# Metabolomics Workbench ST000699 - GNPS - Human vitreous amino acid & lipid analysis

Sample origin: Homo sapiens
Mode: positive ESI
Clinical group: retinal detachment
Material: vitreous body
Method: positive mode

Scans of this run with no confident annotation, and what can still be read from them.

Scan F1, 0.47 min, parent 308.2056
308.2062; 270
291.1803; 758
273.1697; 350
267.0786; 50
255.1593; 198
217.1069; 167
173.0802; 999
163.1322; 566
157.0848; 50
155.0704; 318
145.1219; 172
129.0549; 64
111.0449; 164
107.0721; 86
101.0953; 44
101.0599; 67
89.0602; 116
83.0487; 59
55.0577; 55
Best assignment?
Ion formula C14H30NO6+; adduct and structure open.
Peak assignments: 308.2062 = C14H30NO6+ precursor; 291.1803 = C14H27O6+ (NH3 lost); 273.1697 = C14H25O5+ (H2O + NH3 lost); 255.1593 = C14H23O4+ (2 H2O + NH3 lost); 163.1322 = C8H19O3+; 155.0704 = C8H11O3+; 145.1219 = C8H17O2+; 129.0549 = C6H9O3+; 111.0449 = C6H7O2+; 101.0953 = C6H13O+; 101.0599 = C5H9O2+; 89.0602 = C4H9O2+; 83.0487 = C5H7O+

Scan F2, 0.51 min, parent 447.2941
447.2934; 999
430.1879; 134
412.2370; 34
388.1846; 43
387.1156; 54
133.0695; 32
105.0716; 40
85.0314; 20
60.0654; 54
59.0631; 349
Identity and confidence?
Best ion formula, uncertain: C21H44NaO8+. Another ion of the same compound would help confirm this.

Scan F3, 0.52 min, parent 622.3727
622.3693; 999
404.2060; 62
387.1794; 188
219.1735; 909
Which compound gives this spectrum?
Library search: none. Ranked ion formulas (unconfirmed): C37H52NO7+ 0.46.

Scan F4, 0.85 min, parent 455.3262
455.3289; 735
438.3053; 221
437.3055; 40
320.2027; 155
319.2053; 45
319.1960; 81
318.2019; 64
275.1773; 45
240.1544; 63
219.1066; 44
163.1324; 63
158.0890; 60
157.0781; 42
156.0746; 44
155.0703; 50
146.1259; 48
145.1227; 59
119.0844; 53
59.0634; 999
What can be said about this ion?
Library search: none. Formula: undetermined. Fragments with one fitting formula: 163.1324 C8H19O3+, 145.1227 C8H17O2+.

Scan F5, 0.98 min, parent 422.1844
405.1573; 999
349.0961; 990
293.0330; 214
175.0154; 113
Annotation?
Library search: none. Formula: undetermined.

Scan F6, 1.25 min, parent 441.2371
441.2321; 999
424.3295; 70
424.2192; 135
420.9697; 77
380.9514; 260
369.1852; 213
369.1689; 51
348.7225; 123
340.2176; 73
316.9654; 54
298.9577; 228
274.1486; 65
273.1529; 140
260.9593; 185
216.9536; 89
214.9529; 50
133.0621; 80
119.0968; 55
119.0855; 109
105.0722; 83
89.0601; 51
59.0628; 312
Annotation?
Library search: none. Formula: undetermined. Fragments with one fitting formula: 119.0855 C9H11+, 89.0601 C4H9O2+. Possible markers: 89.0601 (polyethylene glycol unit).

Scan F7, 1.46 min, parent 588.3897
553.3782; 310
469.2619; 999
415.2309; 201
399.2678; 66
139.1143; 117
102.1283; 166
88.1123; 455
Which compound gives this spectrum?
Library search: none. Formula: undetermined. Fragments with one fitting formula: 102.1283 C6H16N+, 88.1123 C5H14N+.

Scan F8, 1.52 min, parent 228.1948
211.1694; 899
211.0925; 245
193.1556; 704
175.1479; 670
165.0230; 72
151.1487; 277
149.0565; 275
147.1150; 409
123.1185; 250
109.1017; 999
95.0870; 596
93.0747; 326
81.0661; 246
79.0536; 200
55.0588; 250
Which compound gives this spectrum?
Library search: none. Formula: undetermined. Mass differences fit NH3 to 211.1694. Fragments with one fitting formula: 151.1487 C11H19+, 109.1017 C8H13+.

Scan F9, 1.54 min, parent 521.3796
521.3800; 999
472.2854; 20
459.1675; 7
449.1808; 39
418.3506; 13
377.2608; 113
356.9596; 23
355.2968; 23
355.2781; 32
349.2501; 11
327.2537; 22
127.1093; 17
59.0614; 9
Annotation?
Ion formula C29H54NaO6+; adduct and structure open. This scan alone may not settle the call.

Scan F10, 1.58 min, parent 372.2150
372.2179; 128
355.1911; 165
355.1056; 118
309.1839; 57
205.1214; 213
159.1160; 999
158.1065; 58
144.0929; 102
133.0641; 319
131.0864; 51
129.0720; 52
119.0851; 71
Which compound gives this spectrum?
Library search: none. Formula: undetermined. Mass differences fit NH3 to 355.1911. Fragments with one fitting formula: 131.0864 C10H11+, 119.0851 C9H11+.

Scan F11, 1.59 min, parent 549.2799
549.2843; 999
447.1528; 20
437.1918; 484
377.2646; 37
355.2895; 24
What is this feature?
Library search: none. Ranked ion formulas (unconfirmed): C28H41N2O9+ 0.14.

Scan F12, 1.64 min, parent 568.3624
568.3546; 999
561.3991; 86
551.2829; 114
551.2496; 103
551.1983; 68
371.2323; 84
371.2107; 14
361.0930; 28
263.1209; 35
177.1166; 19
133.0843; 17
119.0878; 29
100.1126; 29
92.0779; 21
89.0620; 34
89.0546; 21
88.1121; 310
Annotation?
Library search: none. Formula: undetermined. Fragments with one fitting formula: 100.1126 C6H14N+, 88.1121 C5H14N+.

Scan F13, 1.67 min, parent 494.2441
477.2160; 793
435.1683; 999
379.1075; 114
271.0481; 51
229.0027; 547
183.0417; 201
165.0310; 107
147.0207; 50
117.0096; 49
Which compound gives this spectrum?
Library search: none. Formula: undetermined.

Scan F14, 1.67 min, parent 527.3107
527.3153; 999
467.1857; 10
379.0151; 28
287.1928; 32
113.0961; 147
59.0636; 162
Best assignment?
Best ion formula, uncertain: C30H43N2O6+. Another ion of the same compound would help confirm this.

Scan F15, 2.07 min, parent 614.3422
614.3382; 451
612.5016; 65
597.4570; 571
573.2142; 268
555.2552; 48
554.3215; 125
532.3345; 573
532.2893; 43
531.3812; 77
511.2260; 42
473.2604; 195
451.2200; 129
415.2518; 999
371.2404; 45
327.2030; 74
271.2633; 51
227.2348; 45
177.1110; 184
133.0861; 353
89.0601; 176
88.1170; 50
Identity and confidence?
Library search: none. Formula: undetermined. Mass differences fit C2H4O2 to 554.3215. Fragments with one fitting formula: 89.0601 C4H9O2+. Possible markers: 89.0601 (polyethylene glycol unit).

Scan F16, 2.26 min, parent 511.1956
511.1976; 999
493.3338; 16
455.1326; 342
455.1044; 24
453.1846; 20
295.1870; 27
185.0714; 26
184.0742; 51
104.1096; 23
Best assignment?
Best ion formula, uncertain: C23H38NaO7P2+. Another ion of the same compound would help confirm this.

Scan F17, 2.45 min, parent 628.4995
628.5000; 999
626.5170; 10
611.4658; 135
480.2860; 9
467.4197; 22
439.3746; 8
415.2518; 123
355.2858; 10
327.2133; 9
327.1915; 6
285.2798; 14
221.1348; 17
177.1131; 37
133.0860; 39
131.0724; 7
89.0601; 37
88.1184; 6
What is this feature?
Best ion formula, uncertain: C32H70NO10+. This scan alone may not settle the call.

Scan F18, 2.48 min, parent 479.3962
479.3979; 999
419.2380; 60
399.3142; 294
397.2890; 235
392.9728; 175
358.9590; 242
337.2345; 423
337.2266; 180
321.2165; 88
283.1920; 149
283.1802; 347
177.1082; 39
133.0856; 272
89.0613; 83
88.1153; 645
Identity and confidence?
Best ion formula, uncertain: C26H55O7+. Another ion of the same compound would help confirm this.

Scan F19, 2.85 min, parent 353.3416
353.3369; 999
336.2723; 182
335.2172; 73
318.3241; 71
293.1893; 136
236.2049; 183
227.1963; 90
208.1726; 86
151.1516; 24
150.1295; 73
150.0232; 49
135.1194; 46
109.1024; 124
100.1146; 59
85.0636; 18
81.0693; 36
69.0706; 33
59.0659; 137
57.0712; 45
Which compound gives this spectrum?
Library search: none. Formula: undetermined. Fragments with one fitting formula: 81.0693 C6H9+, 69.0706 C5H9+.

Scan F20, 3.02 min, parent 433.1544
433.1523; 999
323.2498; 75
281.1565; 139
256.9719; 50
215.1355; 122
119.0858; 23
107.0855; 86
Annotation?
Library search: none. Formula: undetermined. Fragments with one fitting formula: 119.0858 C9H11+, 107.0855 C8H11+.

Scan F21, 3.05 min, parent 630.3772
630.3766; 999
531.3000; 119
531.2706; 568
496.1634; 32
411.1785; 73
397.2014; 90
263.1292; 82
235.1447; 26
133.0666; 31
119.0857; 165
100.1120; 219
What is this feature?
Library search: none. Formula: undetermined. Fragments with one fitting formula: 119.0857 C9H11+, 100.1120 C6H14N+.

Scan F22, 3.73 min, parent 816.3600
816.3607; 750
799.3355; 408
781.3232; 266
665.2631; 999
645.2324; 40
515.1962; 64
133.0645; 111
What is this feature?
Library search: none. Formula: undetermined. Mass differences fit NH3 to 799.3355, H2O + NH3 to 781.3232.
